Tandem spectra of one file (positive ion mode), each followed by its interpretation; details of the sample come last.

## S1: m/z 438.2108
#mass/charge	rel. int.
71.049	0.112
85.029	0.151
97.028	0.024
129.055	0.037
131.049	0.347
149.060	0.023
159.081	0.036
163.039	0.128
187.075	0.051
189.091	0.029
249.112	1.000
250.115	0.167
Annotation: Likely Lyoniresinol, COc1cc(C2c3c(cc(OC)c(O)c3OC)CC(CO)C2CO)cc(OC)c1O (C22H28O8, [M+NH4]+). Confidence 0.73. Eluted at 2.5 min.
Fragment ions: 249.112 C14H17O4+; 187.075 C12H11O2+; 163.039 C9H7O3+; 131.049 C9H7O+; 85.029 C4H5O2+; 71.049 C4H7O+
Structure candidates for C22H28O8 [M+NH4]+, most likely first: Lyoniresinol, COc1cc(C2c3c(cc(OC)c(O)c3OC)CC(CO)C2CO)cc(OC)c1O (73%); COc1cc(C2c3c(cc(OC)c(OC)c3O)CC(CO)C2CO)cc(OC)c1O (5%); other (22%)

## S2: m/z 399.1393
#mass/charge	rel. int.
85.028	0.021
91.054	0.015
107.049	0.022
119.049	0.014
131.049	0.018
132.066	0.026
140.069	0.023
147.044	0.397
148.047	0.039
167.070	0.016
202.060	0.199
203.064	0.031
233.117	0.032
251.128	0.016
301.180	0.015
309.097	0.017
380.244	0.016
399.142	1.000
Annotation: Ion C20H24NaO7+, likely [M+Na]+ of C20H24O7; structure open. A better scan would help confirm this. Confidence 0.81. Eluted at 2.5 min.
Fragment ions: 399.142 precursor; 309.097 C15H17O7+ (C5H7Na lost); 251.128 C14H19O4+; 233.117 C14H17O3+; 202.060 C10H11NaO3+•; 167.070 C9H11O3+; 147.044 C9H7O2+; 131.049 C9H7O+; 107.049 C7H7O+; 85.028 C4H5O2+
Structure candidates for C20H24O7 [M+Na]+, most likely first: COc1cc(C(O)C(CO)Oc2ccc(C=CCO)cc2OC)ccc1O (28%); other (72%)

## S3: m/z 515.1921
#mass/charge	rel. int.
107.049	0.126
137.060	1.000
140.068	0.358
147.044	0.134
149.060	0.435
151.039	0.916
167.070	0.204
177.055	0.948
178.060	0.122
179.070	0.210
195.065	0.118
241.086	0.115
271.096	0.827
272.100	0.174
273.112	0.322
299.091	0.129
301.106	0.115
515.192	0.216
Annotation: Ion C27H31O10+, likely [M+H]+ of C27H30O10; structure open. Confidence 0.79. Eluted at 2.5 min.
Fragment ions: 515.192 precursor; 301.106 C17H17O5+; 299.091 C17H15O5+; 273.112 C16H17O4+; 271.096 C16H15O4+; 241.086 C15H13O3+; 195.065 C10H11O4+; 179.070 C10H11O3+; 177.055 C10H9O3+; 167.070 C9H11O3+; 151.039 C8H7O3+; 149.060 C9H9O2+; 147.044 C9H7O2+; 137.060 C8H9O2+; 107.049 C7H7O+
Structure candidates for C27H30O10 [M+H]+, most likely first: COc1cc(C(CO)C(=O)c2ccc(OC(CO)C(O)c3ccc(O)c(OC)c3)c(OC)c2)ccc1O (34%); other (66%)

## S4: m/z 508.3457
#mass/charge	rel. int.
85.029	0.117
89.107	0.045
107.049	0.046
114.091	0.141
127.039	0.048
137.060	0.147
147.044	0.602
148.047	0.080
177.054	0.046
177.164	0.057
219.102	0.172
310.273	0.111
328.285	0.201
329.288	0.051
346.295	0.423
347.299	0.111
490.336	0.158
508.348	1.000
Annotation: Candidate ion formulas, none certain: C29H50NO4S+ 0.72. The first would be C29H49NO4S as [M+H]+. If C29H50NO4S+: fragment formulas: 490.336 C29H48NO3S+, 346.295 C19H40NO4+, 328.285 C19H38NO3+, 310.273 C19H36NO2+, 219.102 C13H15O3+, 177.164 C13H21+, 177.054 C10H9O3+, 147.044 C9H7O2+, 137.060 C8H9O2+, 127.039 C6H7O3+, 114.091 C6H12NO+, 107.049 C7H7O+, 85.029 C4H5O2+. Precursor loses H2O to 490.336. Eluted at 2.5 min.

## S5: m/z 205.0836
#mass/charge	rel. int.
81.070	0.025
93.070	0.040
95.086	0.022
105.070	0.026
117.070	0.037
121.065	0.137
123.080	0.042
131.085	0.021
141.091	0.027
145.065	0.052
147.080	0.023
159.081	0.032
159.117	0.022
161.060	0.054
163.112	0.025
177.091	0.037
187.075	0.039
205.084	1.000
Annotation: Tentative composition C10H14NaO3+. A better scan would help confirm this. Confidence 0.81. Eluted at 2.5 min.
Fragment ions: 205.084 precursor; 147.080 C10H11O+ (H3NaO2 lost); 145.065 C10H9O+ (H5NaO2 lost); 141.091 C8H13O2+ (C2HNaO lost); 131.085 C10H11+ (H3NaO3 lost); 123.080 C8H11O+ (C2H3NaO2 lost); 121.065 C8H9O+ (C2H5NaO2 lost); 117.070 C9H9+ (CH5NaO3 lost); 105.070 C8H9+; 95.086 C7H11+; 93.070 C7H9+; 81.070 C6H9+

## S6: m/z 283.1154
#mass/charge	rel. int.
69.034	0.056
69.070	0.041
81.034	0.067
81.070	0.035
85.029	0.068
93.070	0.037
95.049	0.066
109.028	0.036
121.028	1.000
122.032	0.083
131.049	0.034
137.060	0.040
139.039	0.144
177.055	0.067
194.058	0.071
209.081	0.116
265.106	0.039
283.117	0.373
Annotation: Candidate ion formulas, none certain: C14H19O6+ 0.64. The first would be C14H18O6 as [M+H]+. If C14H19O6+: main product ions: 209.081 C11H13O4+, 177.055 C10H9O3+, 139.039 C7H7O3+, 137.060 C8H9O2+, 121.028 C7H5O2+, 95.049 C6H7O+, 85.029 C4H5O2+, 81.034 C5H5O+, 69.070 C5H9+, 69.034 C4H5O+. Eluted at 2.6 min.

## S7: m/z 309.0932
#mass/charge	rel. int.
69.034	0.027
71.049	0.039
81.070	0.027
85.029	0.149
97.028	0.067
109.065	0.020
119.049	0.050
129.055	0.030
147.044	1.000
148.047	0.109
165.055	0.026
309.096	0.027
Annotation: Candidate ion formulas, none certain: C13H18NaO7+ 0.16. Fragments with one fitting formula: 85.029 C4H5O2+. Eluted at 2.5 min.

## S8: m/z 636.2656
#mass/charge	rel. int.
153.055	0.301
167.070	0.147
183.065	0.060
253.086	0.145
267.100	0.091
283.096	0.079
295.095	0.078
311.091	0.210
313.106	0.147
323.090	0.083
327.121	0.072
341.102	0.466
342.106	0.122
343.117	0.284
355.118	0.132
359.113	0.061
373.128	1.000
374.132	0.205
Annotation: Tentatively COc1cc(C(O)C(CO)Oc2c(OC)cc(C3Oc4c(OC)cc(C(O)C(O)CO)cc4C3CO)cc2OC)ccc1O or a related isomer (C31H38O13, [M+NH4]+). Confidence 0.52. Eluted at 2.5 min.
Fragment ions: 373.128 C20H21O7+; 359.113 C19H19O7+; 355.118 C20H19O6+; 343.117 C19H19O6+; 341.102 C19H17O6+; 327.121 C19H19O5+; 323.090 C19H15O5+; 313.106 C18H17O5+; 311.091 C18H15O5+; 295.095 C18H15O4+; 283.096 C17H15O4+; 267.100 C17H15O3+; 253.086 C16H13O3+; 183.065 C9H11O4+; 167.070 C9H11O3+; 153.055 C8H9O3+
Structure candidates for C31H38O13 [M+NH4]+, most likely first: COc1cc(C(O)C(CO)Oc2c(OC)cc(C3Oc4c(OC)cc(C(O)C(O)CO)cc4C3CO)cc2OC)ccc1O (32%); other (68%)

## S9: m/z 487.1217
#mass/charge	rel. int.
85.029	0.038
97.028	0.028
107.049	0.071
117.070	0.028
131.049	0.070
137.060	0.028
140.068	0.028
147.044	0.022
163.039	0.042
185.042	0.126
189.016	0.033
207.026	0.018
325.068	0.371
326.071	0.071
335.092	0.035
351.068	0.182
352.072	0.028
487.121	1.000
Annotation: Tentatively COc1cc(OC2OC(CO)C(O)C(O)C2O)c2c(c1)OC(c1ccc(O)cc1)C(O)C2=O or a related isomer (C22H24O11, [M+Na]+). Confidence 0.51. Eluted at 2.6 min.
Fragment ions: 487.121 precursor; 351.068 C14H16NaO9+; 335.092 C20H15O5+; 325.068 C16H14NaO6+; 207.026 C8H8NaO5+; 189.016 C8H6NaO4+; 185.042 C6H10NaO5+; 163.039 C9H7O3+; 147.044 C9H7O2+; 137.060 C8H9O2+; 131.049 C9H7O+; 117.070 C9H9+; 107.049 C7H7O+; 97.028 C5H5O2+; 85.029 C4H5O2+

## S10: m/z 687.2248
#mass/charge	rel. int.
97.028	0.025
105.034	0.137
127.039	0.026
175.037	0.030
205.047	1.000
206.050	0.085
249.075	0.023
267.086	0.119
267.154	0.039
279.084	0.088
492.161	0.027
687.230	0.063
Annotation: Tentative composition C32H40NaO15+. Confidence 0.53. Eluted at 2.5 min.
Fragment ions: 687.230 precursor; 279.084 C12H16NaO6+; 267.086 C13H15O6+; 205.047 C9H10NaO4+; 105.034 C7H5O+

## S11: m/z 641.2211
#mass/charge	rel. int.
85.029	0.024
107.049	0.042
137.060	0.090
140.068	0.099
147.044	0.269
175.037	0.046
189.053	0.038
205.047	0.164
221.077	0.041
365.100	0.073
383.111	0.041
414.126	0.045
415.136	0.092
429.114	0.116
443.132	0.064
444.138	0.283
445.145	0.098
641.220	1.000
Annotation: Tentatively COc1cc(C(O)C(CO)Oc2c(OC)cc(C3Oc4c(OC)cc(C(O)C(O)CO)cc4C3CO)cc2OC)ccc1O or a related isomer (C31H38O13, [M+Na]+). Another ion of the same compound would help confirm this. Confidence 0.51. Eluted at 2.5 min.
Fragment ions: 641.220 precursor; 429.114 C20H22NaO9+; 414.126 C20H23NaO8+•; 221.077 C10H14NaO4+; 205.047 C9H10NaO4+; 189.053 C9H10NaO3+; 175.037 C8H8NaO3+; 147.044 C9H7O2+; 137.060 C8H9O2+; 107.049 C7H7O+; 85.029 C4H5O2+

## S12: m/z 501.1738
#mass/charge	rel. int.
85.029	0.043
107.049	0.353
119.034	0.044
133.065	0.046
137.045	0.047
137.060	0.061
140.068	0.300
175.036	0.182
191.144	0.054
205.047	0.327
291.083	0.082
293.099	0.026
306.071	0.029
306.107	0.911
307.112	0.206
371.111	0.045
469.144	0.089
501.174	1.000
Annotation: Tentative composition C24H30NaO10+. A better scan would help confirm this. Confidence 0.71. Eluted at 2.5 min.
Fragment ions: 501.174 precursor; 469.144 C23H26NaO9+ (CH4O lost); 306.107 C14H19NaO6+•; 291.083 C13H16NaO6+; 205.047 C9H10NaO4+; 191.144 C13H19O+; 175.036 C8H8NaO3+; 137.060 C8H9O2+; 137.045 C4H9O5+; 133.065 C9H9O+; 119.034 C4H7O4+; 107.049 C7H7O+; 85.029 C4H5O2+

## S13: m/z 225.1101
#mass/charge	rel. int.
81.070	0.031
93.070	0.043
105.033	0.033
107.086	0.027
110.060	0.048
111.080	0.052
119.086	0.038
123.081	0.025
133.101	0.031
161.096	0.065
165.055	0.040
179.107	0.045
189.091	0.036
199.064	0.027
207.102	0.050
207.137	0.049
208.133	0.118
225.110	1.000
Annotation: Fragments with one fitting formula: 81.070 C6H9+. Eluted at 2.5 min.

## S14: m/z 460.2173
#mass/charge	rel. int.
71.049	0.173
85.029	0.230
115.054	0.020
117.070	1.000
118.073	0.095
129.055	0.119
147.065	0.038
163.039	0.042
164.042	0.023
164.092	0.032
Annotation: Tentatively CC1OC(OCC2OC(OCC=Cc3ccccc3)C(O)C(O)C2O)C(O)C(O)C1O or a related isomer (C21H30O10, [M+NH4]+). Confidence 0.52. Eluted at 2.6 min.
Fragment ions: 163.039 C9H7O3+; 129.055 C6H9O3+; 117.070 C9H9+; 85.029 C4H5O2+; 71.049 C4H7O+
Structure candidates for C21H30O10 [M+NH4]+, most likely first: CC1OC(OCC2OC(OCC=Cc3ccccc3)C(O)C(O)C2O)C(O)C(O)C1O (33%); other (67%)

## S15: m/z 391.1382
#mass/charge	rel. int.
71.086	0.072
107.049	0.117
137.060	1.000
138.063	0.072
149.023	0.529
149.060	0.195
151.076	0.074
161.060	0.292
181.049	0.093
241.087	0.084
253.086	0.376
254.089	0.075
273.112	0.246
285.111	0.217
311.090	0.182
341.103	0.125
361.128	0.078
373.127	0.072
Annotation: Ion C20H23O8+, likely [M+H]+ of C20H22O8; structure open. Confidence 0.75. Eluted at 2.5 min.
Fragment ions: 373.127 C20H21O7+ (H2O lost); 361.128 C19H21O7+ (CH2O lost); 341.103 C19H17O6+ (CH6O2 lost); 311.090 C18H15O5+ (C2H8O3 lost); 285.111 C17H17O4+; 273.112 C16H17O4+; 253.086 C16H13O3+; 241.087 C15H13O3+; 181.049 C9H9O4+; 161.060 C10H9O2+; 151.076 C9H11O2+; 149.060 C9H9O2+; 149.023 C8H5O3+; 137.060 C8H9O2+; 107.049 C7H7O+; 71.086 C5H11+
Structure candidates for C20H22O8 [M+H]+, most likely first: COc1cc(C2Oc3c(OC)cc(C(=O)C(O)CO)cc3C2CO)ccc1O (14%); other (86%)

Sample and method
Source: Mus musculus
Mass spectrometer: Q Exactive
Preparation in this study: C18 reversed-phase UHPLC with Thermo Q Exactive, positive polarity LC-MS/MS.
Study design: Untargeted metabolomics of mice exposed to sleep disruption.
Strain: C57BL/6N
Method: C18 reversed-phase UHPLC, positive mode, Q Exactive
Treatment: sleep disruption (group not specified)
Study: ONR MouseStudy
Tags: Sleep disruption
